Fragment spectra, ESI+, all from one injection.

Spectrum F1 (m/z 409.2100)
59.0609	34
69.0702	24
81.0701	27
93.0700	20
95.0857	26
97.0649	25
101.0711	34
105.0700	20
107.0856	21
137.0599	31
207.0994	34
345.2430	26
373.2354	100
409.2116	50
Ion C21H35ClNaO4+, likely [M+Na]+ of C21H35ClO4; structure open. This scan alone may not settle the call. (p = 0.82). tR 286 s.
Structure candidates for C21H35ClO4 [M+Na]+, most likely first: 5% O=C(O)CCCCCCC1C(Cl)CC(O)C1C=CC(O)C1CCCCC1 | 4% CCCCC(C)C(O)C=CC1C(O)CC(Cl)C1CCCCC=CC(=O)O | 4% COC(=O)C1C(C)(O)CCC2C(C)(CCC=C(C)C)C(Cl)CC(O)C12C (in silico) | 3% CCCCCC(C)(O)C=CC1C(O)CC(Cl)C1CC=CCCCC(=O)O | 84% other

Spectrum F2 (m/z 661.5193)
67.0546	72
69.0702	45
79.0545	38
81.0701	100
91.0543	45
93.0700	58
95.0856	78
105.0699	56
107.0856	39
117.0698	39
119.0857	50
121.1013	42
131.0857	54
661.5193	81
Best ion formula, uncertain: C44H69O4+. Another ion of the same compound would help confirm this. (p = 0.61). tR 290 s.

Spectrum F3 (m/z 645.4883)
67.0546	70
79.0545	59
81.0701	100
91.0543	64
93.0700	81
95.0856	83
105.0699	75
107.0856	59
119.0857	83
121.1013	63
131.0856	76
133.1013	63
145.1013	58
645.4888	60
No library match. Candidate ion formulas, none certain: C43H65O4+, score 0.38. By mass alone: 119.0857 C9H11+, 95.0856 C7H11+, 81.0701 C6H9+. tR 291 s.

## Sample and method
Source given for the study: environmental samples
Instrument: Q Exactive
Preparation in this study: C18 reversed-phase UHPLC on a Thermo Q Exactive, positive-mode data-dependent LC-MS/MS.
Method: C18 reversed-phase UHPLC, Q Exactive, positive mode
Project: EMP 500 Metabolomics
